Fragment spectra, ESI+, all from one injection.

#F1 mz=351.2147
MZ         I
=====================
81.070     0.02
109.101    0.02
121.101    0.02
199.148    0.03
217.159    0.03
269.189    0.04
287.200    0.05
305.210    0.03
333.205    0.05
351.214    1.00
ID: Likely formula C20H30O5 ([M+H]+, ion C20H31O5+). (p = 0.84). Eluted at 4.1 min.
Peaks:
  81.070 C6H9+
  109.101 C8H13+
  121.101 C9H13+
  199.148 C15H19+ (loss of C5H12O5)
  217.159 C15H21O+ (loss of C5H10O4)
  269.189 C19H25O+ (loss of CH6O4)
  287.200 C19H27O2+ (loss of CH2O2 + H2O)
  305.210 C19H29O3+ (loss of CH2O2)
  333.205 C20H29O4+ (loss of H2O)
  351.214 C20H31O5+ precursor

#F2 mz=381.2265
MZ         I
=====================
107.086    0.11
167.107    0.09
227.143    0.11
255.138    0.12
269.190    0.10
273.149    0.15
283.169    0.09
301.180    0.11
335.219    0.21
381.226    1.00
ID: Likely formula C21H32O6 ([M+H]+, ion C21H33O6+). A better scan would help confirm this. (p = 0.73). Eluted at 4.2 min.
Peaks:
  107.086 C8H11+
  167.107 C10H15O2+
  269.190 C19H25O+ (loss of C2H8O5)
  283.169 C19H23O2+ (loss of C2H10O4)
  301.180 C19H25O3+ (loss of C2H8O3)
  381.226 C21H33O6+ precursor

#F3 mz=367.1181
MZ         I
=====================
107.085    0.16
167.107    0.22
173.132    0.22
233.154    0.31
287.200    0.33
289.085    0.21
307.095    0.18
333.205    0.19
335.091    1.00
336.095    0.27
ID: Likely formula C21H18O6 ([M+H]+, ion C21H19O6+). Eluted at 4.3 min.

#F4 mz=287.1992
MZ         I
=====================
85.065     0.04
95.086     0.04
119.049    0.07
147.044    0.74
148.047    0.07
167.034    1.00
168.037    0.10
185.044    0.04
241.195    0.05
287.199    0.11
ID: Best ion formula, uncertain: C19H27O2+. A better scan would help confirm this. Eluted at 4.3 min.

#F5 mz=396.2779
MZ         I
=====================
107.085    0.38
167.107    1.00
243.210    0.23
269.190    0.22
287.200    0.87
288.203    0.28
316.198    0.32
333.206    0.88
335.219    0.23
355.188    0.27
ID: By mass alone: 107.085 C8H11+. No confident formula. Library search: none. Eluted at 4.3 min.

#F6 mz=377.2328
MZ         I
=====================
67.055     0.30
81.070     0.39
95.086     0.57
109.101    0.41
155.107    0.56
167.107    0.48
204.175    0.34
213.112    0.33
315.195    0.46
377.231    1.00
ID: Best ion formula, uncertain: C22H33O5+. (p = 0.63). Eluted at 4.3 min.
Peaks:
  67.055 C5H7+
  81.070 C6H9+
  95.086 C7H11+
  109.101 C8H13+
  155.107 C9H15O2+
  167.107 C10H15O2+
  213.112 C11H17O4+ (loss of C11H16O)
  315.195 C20H27O3+ (loss of C2H6O2)
  377.231 C22H33O5+ precursor

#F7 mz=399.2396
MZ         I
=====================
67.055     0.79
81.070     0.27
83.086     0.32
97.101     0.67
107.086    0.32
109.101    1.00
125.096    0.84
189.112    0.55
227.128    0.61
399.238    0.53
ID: Likely formula C21H34O7 ([M+H]+, ion C21H35O7+). (p = 0.86). Eluted at 4.4 min.
Peaks:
  67.055 C5H7+
  81.070 C6H9+
  83.086 C6H11+
  97.101 C7H13+
  107.086 C8H11+
  109.101 C8H13+
  125.096 C8H13O+
  189.112 C9H17O4+
  227.128 C12H19O4+ (loss of C9H16O3)
  399.238 C21H35O7+ precursor

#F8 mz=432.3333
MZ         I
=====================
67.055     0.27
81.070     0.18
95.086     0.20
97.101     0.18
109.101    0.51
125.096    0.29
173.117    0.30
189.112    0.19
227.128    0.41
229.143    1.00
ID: Best ion formula, uncertain: C23H46NO6+. A better scan would help confirm this. (p = 0.77). Eluted at 4.4 min.
Peaks:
  67.055 C5H7+
  81.070 C6H9+
  95.086 C7H11+
  97.101 C7H13+
  109.101 C8H13+
  125.096 C8H13O+
  173.117 C9H17O3+
  189.112 C9H17O4+
  227.128 C12H19O4+
  229.143 C12H21O4+

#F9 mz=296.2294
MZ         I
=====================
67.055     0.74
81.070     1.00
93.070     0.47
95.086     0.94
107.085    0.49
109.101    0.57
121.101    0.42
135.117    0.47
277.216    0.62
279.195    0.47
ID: Tentatively the lipid FA 18:3;O (C18H30O3, [M+H]+). The selected precursor is its M+1 isotope peak. (p = 0.50). Eluted at 4.4 min.

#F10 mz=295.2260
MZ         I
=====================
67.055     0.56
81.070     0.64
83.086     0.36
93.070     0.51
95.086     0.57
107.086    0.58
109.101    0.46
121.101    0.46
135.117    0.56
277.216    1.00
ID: Likely formula C18H30O3 ([M+H]+, ion C18H31O3+). (p = 0.82). Eluted at 4.4 min.
Peaks:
  67.055 C5H7+
  81.070 C6H9+
  83.086 C6H11+
  93.070 C7H9+
  95.086 C7H11+
  107.086 C8H11+ (loss of C10H20O3)
  109.101 C8H13+ (loss of C10H18O3)
  121.101 C9H13+ (loss of C9H18O3)
  135.117 C10H15+ (loss of C8H16O3)
  277.216 C18H29O2+ (loss of H2O)

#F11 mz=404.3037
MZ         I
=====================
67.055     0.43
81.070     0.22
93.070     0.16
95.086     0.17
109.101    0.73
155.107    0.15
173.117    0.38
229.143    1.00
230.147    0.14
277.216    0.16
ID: By mass alone: 109.101 C8H13+, 95.086 C7H11+, 93.070 C7H9+, 81.070 C6H9+, 67.055 C5H7+. No confident formula. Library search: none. Eluted at 4.5 min.

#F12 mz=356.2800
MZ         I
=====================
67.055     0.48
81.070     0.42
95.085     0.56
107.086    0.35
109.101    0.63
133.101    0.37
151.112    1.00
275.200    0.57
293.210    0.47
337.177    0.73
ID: Likely formula C20H34O4 ([M+NH4]+, ion C20H38NO4+). (p = 0.89). Eluted at 4.5 min.
Peaks:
  67.055 C5H7+
  81.070 C6H9+
  95.085 C7H11+
  107.086 C8H11+
  109.101 C8H13+
  133.101 C10H13+
  151.112 C10H15O+
  275.200 C18H27O2+ (loss of C2H11NO2)
  293.210 C18H29O3+ (loss of C2H9NO)

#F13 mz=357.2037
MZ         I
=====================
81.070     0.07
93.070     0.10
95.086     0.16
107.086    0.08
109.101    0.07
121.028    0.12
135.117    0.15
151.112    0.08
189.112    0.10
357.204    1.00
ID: Likely formula C20H30O4 ([M+Na]+, ion C20H30NaO4+). A better scan would help confirm this. (p = 0.92). Eluted at 4.6 min.
Peaks:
  81.070 C6H9+
  93.070 C7H9+
  95.086 C7H11+
  107.086 C8H11+
  109.101 C8H13+
  121.028 C7H5O2+
  135.117 C10H15+
  151.112 C10H15O+
  189.112 C9H17O4+ (loss of C11H13Na)
  357.204 C20H30NaO4+ precursor

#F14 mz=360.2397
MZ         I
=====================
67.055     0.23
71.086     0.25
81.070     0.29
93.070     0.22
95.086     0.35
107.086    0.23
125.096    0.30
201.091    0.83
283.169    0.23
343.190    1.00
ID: Best ion formula, uncertain: C18H34NO6+. A better scan would help confirm this. (p = 0.74). Eluted at 4.6 min.
Peaks:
  67.055 C5H7+
  71.086 C5H11+
  81.070 C6H9+
  93.070 C7H9+
  95.086 C7H11+
  107.086 C8H11+
  125.096 C8H13O+

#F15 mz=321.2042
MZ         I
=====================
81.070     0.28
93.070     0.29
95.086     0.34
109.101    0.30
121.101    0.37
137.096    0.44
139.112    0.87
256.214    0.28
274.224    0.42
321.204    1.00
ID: Best ion formula, uncertain: C19H29O4+. (p = 0.70). Eluted at 4.6 min.
Peaks:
  81.070 C6H9+
  93.070 C7H9+
  95.086 C7H11+
  109.101 C8H13+
  121.101 C9H13+
  137.096 C9H13O+ (loss of C10H16O3)
  139.112 C9H15O+ (loss of C10H14O3)
  321.204 C19H29O4+ precursor

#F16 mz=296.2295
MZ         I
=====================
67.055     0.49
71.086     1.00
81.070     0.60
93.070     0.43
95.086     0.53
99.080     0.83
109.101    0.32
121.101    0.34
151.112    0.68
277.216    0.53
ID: Best ion formula, uncertain: C18H31O3+. The selected precursor is its M+1 isotope peak. (p = 0.88). Eluted at 4.6 min.

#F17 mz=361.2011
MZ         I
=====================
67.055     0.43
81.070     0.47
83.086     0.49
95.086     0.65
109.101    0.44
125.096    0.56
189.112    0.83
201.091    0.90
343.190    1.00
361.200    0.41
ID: Best ion formula, uncertain: C21H29O5+. A better scan would help confirm this. (p = 0.90). Eluted at 4.7 min.
Peaks:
  67.055 C5H7+
  81.070 C6H9+
  83.086 C6H11+
  95.086 C7H11+
  109.101 C8H13+
  125.096 C8H13O+
  189.112 C9H17O4+ (loss of C12H12O)
  201.091 C13H13O2+ (loss of C8H16O3)
  343.190 C21H27O4+ (loss of H2O)
  361.200 C21H29O5+ precursor

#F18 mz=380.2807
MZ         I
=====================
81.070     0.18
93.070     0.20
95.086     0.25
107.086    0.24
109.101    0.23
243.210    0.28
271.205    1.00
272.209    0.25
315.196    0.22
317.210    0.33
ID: Best ion formula, uncertain: C22H38NO4+. A better scan would help confirm this. (p = 0.76). Eluted at 4.7 min.
Peaks:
  81.070 C6H9+
  93.070 C7H9+
  95.086 C7H11+
  107.086 C8H11+
  109.101 C8H13+
  243.210 C18H27+ (loss of C4H11NO4)
  271.205 C19H27O+ (loss of C3H11NO3)
  317.210 C20H29O3+ (loss of C2H9NO)

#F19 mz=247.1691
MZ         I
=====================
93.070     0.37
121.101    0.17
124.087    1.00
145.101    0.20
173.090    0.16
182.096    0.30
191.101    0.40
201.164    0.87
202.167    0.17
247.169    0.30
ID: The ion is C16H23O2+. Eluted at 4.7 min.

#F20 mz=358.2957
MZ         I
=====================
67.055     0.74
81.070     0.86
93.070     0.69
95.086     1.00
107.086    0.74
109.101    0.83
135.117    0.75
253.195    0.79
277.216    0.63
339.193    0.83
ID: Best ion formula, uncertain: C20H40NO4+. A better scan would help confirm this. (p = 0.89). Eluted at 4.9 min.
Peaks:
  67.055 C5H7+
  81.070 C6H9+
  93.070 C7H9+
  95.086 C7H11+
  107.086 C8H11+
  109.101 C8H13+
  135.117 C10H15+
  277.216 C18H29O2+ (loss of C2H11NO2)

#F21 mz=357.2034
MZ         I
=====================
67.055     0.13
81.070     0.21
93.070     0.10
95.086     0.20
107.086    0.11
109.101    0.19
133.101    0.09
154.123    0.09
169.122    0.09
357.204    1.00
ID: Likely formula C20H30O4 ([M+Na]+, ion C20H30NaO4+). (p = 0.80). Eluted at 5.0 min.
Peaks:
  67.055 C5H7+
  81.070 C6H9+
  93.070 C7H9+
  95.086 C7H11+
  107.086 C8H11+
  109.101 C8H13+
  133.101 C10H13+
  169.122 C10H17O2+ (loss of C10H13NaO2)
  357.204 C20H30NaO4+ precursor

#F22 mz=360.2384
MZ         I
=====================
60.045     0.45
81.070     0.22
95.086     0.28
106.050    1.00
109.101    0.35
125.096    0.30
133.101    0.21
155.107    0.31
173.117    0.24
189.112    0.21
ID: Best ion formula, uncertain: C18H34NO6+. (p = 0.56). Eluted at 5.0 min.
Peaks:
  60.045 C2H6NO+
  81.070 C6H9+
  95.086 C7H11+
  106.050 C3H8NO3+
  109.101 C8H13+
  125.096 C8H13O+
  133.101 C10H13+
  155.107 C9H15O2+
  173.117 C9H17O3+ (loss of C9H17NO3)
  189.112 C9H17O4+ (loss of C9H17NO2)

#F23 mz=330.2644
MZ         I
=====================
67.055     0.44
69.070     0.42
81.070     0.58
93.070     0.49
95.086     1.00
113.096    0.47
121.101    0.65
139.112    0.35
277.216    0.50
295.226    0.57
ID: [M+NH4]+ of C18H32O4; a weak lead is CCCCCC1OC1CC1OC1CCCCCCCC(=O)O or something close to it. (p = 0.52). Eluted at 5.1 min.
Chance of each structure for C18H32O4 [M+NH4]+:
  41% CCCCCC1OC1CC1OC1CCCCCCCC(=O)O
  59% other
Peaks:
  67.055 C5H7+
  69.070 C5H9+
  81.070 C6H9+
  93.070 C7H9+
  95.086 C7H11+
  113.096 C7H13O+
  121.101 C9H13+
  139.112 C9H15O+ (loss of C9H21NO3)
  277.216 C18H29O2+ (loss of 2 H2O + NH3)
  295.226 C18H31O3+ (loss of H2O + NH3)

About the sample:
Sample origin: Mus musculus
MS platform: Q Exactive
Study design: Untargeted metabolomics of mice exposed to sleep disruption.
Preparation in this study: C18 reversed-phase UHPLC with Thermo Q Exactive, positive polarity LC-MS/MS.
This injection: strain: C57BL/6N; method: C18 reversed-phase UHPLC, positive mode, Q Exactive; treatment: sleep disruption (group not specified)
Title: ONR MouseStudy
